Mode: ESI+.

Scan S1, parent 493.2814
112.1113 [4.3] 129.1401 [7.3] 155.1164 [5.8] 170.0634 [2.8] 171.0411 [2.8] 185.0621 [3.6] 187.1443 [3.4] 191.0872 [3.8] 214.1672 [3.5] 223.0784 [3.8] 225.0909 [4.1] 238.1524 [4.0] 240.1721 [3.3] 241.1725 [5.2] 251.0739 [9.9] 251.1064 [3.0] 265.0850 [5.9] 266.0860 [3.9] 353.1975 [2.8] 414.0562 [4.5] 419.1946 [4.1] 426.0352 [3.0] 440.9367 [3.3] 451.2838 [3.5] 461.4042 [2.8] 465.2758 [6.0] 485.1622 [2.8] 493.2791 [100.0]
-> The ion is C28H37N4O4+. This scan alone may not settle the call. RT = 2.4 min

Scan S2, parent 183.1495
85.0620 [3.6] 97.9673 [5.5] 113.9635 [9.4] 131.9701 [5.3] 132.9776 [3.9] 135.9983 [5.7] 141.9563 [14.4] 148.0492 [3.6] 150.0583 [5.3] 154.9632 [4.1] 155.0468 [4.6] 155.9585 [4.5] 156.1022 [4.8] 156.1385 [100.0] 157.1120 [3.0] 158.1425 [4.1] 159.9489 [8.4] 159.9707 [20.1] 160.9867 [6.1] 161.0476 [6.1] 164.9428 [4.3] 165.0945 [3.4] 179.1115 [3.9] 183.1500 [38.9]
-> C10H19N2O+; most likely C10H18N2O as [M+H]+. No structure assigned. This scan alone may not settle the call. RT = 3.0 min.
Assigned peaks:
- 156.1385: C9H18NO+ loss of HCN
- 183.1500: C10H19N2O+ (precursor)

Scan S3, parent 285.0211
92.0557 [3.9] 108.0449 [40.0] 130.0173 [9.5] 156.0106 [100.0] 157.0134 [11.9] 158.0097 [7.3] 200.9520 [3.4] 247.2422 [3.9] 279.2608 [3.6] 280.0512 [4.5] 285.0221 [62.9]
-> Tentative formulas, best first: C10H10ClN4O2S+ 0.18. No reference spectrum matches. RT = 2.5 min

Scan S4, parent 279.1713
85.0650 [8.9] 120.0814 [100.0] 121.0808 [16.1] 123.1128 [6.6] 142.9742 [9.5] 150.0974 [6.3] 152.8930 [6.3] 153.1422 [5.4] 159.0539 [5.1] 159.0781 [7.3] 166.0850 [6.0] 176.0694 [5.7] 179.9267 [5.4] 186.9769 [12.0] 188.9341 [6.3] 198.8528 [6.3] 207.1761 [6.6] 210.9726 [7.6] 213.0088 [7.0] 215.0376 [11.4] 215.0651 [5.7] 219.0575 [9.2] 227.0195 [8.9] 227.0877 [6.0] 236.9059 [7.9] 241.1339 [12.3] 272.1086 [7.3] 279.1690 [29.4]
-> C15H23N2O3+; most likely C15H22N2O3 as [M+H]+. No structure assigned. Class: Carboxylic acids and derivatives. This scan alone may not settle the call. RT = 2.5 min.
Assigned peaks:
- 85.0650: C5H9O+ loss of C10H14N2O2
- 120.0814: C8H10N+ loss of C7H13NO3
- 166.0850: C9H12NO2+ loss of C6H11NO
- 176.0694: C10H10NO2+ loss of C5H13NO
- 279.1690: C15H23N2O3+ (precursor)

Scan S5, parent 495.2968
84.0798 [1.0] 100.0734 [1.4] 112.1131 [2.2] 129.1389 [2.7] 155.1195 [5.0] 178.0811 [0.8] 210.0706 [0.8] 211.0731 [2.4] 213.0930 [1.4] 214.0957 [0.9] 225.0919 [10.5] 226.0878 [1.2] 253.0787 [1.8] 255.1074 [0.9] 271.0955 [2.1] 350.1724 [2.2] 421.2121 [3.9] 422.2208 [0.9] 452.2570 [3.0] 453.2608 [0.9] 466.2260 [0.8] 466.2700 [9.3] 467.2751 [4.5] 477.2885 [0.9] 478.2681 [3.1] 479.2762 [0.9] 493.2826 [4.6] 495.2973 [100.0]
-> C28H39N4O4+; most likely C28H38N4O4 as [M+H]+. No structure assigned. RT = 2.3 min.
Assigned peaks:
- 84.0798: C5H10N+
- 129.1389: C7H17N2+
- 178.0811: C5H12N3O4+
- 211.0731: C12H9N3O+•
- 255.1074: C10H15N4O4+
- 271.0955: C16H15O4+
- 350.1724: C20H22N4O2+•
- 421.2121: C25H29N2O4+ loss of C3H10N2
- 466.2700: C27H36N3O4+ loss of CH3N
- 478.2681: C28H36N3O4+ loss of NH3
- 495.2973: C28H39N4O4+ (precursor)
Possible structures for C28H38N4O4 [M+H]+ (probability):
- O=C1CC2NCCCNCCCCN(CCCN1)C(=O)CCc1ccc(O)c(c1)Oc1ccc2cc1 (in silico), p=0.08
- O=C1CC2NCCCNCCCCN(CCCN1)C(=O)C(Cc1ccc(O)cc1)c1cc2ccc1O (in silico), p=0.03
- other, p=0.89

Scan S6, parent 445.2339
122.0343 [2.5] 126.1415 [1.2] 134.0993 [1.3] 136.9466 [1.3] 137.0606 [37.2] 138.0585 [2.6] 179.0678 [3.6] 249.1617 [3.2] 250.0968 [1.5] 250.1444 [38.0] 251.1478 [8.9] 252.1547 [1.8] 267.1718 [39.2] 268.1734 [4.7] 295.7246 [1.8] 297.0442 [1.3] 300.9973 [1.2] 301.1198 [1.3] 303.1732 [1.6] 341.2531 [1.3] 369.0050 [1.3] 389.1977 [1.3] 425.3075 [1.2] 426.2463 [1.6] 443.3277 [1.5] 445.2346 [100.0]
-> Ion formula probably C24H33N2O6+. This scan alone may not settle the call. RT = 3.1 min

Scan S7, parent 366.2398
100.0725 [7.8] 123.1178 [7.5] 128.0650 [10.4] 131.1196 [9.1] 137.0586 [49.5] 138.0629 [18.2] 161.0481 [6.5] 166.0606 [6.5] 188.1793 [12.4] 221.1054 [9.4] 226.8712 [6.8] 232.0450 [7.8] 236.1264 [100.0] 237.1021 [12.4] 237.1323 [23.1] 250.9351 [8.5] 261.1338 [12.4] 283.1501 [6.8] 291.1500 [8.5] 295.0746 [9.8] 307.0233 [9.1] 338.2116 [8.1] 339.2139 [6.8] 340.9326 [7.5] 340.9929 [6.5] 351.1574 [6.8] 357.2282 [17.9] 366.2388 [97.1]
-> The ion is C19H32N3O4+. This scan alone may not settle the call. RT = 1.9 min

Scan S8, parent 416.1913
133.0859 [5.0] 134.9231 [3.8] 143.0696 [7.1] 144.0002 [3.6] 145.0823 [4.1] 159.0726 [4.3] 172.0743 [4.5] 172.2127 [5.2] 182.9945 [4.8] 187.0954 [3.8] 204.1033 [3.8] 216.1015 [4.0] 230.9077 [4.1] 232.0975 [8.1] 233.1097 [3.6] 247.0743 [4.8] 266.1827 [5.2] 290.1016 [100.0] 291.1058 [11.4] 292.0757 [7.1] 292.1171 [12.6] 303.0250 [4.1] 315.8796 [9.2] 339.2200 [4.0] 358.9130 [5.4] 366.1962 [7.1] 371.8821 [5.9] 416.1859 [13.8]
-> Low-mass fragments fit 143.0696 C7H11O3+, 133.0859 C6H13O3+. Formula: undetermined. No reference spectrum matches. RT = 3.7 min

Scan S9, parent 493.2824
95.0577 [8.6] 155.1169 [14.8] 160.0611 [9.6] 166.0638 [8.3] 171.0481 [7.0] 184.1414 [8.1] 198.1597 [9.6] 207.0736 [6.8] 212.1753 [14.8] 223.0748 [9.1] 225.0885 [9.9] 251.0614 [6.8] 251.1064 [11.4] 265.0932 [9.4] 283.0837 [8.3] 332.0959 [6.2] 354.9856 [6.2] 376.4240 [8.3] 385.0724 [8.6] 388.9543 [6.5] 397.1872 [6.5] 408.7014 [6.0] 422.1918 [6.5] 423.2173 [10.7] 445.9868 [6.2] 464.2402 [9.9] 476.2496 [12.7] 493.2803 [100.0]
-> The ion is C28H37N4O4+. This scan alone may not settle the call. RT = 2.5 min

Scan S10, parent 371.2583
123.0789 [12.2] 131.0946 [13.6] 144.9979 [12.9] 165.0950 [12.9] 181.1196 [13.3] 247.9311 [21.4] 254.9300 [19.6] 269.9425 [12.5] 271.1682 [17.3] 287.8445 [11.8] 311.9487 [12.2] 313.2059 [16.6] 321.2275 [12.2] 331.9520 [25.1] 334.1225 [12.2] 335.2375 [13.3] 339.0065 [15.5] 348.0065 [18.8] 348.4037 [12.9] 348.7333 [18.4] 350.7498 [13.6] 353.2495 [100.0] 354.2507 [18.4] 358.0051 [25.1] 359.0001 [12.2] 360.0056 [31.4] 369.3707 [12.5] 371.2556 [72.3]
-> Ion formula probably C24H35O3+. Much of the strong signal is not assigned to this ion. RT = 3.6 min

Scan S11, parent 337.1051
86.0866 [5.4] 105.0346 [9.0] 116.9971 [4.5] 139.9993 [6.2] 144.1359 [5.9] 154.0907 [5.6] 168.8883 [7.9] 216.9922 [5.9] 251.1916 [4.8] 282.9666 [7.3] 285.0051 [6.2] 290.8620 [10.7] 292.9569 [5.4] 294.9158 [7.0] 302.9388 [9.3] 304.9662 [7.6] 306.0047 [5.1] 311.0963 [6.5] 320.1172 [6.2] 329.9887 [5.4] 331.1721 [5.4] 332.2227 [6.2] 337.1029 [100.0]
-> Ion formula probably C18H18NaO5+. Another ion of the same compound would help confirm this. RT = 3.5 min

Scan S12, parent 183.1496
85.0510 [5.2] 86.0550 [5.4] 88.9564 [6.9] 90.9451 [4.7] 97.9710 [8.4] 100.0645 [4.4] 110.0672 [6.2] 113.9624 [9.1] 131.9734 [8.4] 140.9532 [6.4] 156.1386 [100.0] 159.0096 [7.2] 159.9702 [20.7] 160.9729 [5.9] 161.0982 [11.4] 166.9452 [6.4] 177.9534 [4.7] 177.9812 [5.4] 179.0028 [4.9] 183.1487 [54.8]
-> C10H19N2O+; most likely C10H18N2O as [M+H]+. No structure assigned. This scan alone may not settle the call. RT = 3.0 min.
Assigned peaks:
- 156.1386: C9H18NO+ loss of HCN
- 183.1487: C10H19N2O+ (precursor)

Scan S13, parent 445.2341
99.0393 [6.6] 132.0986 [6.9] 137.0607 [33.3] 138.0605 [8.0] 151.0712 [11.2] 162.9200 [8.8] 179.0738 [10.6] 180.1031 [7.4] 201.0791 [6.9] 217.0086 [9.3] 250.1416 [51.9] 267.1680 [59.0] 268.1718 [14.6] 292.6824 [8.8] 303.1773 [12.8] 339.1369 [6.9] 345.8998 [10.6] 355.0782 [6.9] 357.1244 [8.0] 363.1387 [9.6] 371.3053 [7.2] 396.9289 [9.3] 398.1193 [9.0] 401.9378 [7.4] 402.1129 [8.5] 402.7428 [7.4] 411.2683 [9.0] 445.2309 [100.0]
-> [M+H]+ of C24H32N2O6; a weak lead is JBIR-94, COc1cc(CCC(=O)NCCCCNC(=O)CCc2ccc(O)c(OC)c2)ccc1O or something close to it. RT = 3.1 min

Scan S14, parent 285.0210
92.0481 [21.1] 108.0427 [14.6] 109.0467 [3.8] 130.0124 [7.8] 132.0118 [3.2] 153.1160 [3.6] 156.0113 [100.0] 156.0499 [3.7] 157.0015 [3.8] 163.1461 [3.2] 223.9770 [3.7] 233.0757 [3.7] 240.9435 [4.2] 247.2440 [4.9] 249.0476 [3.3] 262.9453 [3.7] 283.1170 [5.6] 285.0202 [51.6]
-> [M+H]+ of C10H9ClN4O2S; best candidate, uncertain: Sulfachloropyridazine, Nc1ccc(S(=O)(=O)Nc2ccc(Cl)nn2)cc1. This scan alone may not settle the call. RT = 2.5 min.
Assigned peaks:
- 108.0427: C4H4N4+•
- 156.0113: C6H6NO2S+ loss of C4H4ClN3
- 285.0202: C10H10ClN4O2S+ (precursor)
Possible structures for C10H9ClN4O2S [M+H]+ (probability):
- Sulfachloropyridazine, Nc1ccc(S(=O)(=O)Nc2ccc(Cl)nn2)cc1, p=0.54
- Sulfaclozine, Nc1ccc(S(=O)(=O)Nc2cncc(Cl)n2)cc1, p=0.24
- other, p=0.22

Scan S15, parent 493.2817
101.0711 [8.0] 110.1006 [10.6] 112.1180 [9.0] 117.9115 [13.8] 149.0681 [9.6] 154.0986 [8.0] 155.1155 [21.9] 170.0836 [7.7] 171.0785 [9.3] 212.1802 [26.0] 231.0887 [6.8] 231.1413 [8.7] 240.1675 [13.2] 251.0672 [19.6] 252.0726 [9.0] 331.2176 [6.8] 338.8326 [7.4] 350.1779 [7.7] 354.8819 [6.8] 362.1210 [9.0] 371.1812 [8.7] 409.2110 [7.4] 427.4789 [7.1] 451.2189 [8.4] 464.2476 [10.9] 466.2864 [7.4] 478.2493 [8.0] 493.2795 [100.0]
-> The ion is C28H37N4O4+. This scan alone may not settle the call. RT = 2.4 min

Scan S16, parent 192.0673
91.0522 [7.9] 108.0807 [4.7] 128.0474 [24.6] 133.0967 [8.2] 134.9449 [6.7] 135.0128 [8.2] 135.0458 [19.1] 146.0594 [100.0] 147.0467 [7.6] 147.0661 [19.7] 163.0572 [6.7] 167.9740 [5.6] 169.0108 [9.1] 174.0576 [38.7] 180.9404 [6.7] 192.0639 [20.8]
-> Formula: undetermined. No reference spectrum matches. RT = 2.1 min

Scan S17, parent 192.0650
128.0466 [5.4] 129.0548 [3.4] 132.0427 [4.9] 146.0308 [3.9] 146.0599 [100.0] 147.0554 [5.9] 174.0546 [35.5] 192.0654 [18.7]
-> Likely (2-oxo-2,3-dihydro-1H-indol-3-yl)acetic acid, O=C(O)CC1C(O)=Nc2ccccc21 (C10H9NO3, [M+H]+). RT = 2.1 min.
Assigned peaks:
- 146.0599: C9H8NO+ loss of CH2O2
- 174.0546: C10H8NO2+ loss of H2O
- 192.0654: C10H10NO3+ (precursor)
Possible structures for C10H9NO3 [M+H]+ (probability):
- (2-oxo-2,3-dihydro-1H-indol-3-yl)acetic acid, O=C(O)CC1C(O)=Nc2ccccc21, p=0.77
- 4-hydroxy-1,2-dihydroquinoline-2-carboxylic acid, O=C(O)C1C=C(O)c2ccccc2N1, p=0.03
- other, p=0.20

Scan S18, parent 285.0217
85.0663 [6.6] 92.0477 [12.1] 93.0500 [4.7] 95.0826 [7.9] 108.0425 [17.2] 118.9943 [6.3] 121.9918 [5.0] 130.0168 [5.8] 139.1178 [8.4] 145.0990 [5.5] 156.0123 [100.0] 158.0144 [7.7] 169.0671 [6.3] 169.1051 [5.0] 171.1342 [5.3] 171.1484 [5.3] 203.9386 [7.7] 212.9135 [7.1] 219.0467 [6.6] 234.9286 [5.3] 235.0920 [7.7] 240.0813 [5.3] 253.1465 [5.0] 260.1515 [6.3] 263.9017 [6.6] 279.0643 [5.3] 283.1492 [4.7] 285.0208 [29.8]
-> Ion formula probably C10H10ClN4O2S+. RT = 2.5 min

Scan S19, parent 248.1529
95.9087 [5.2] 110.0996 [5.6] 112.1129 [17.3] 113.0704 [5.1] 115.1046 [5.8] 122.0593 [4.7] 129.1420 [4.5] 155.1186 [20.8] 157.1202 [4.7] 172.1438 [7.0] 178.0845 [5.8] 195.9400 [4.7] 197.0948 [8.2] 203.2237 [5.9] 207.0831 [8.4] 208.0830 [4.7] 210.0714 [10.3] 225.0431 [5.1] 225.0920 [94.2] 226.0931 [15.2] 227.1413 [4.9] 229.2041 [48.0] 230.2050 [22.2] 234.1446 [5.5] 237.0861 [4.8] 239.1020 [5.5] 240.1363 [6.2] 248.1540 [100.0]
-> Low-mass fragments fit 172.1438 C8H18N3O+, 113.0704 C5H9N2O+. Formula: undetermined. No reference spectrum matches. RT = 2.3 min

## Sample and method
Organism: Homo sapiens
Acquired on: impact
Time: day 18
Method: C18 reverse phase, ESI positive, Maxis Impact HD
Extract: ethanol-water (9:1)
Clinical group: healthy
Material: feces
Title: Malawi Legume Study
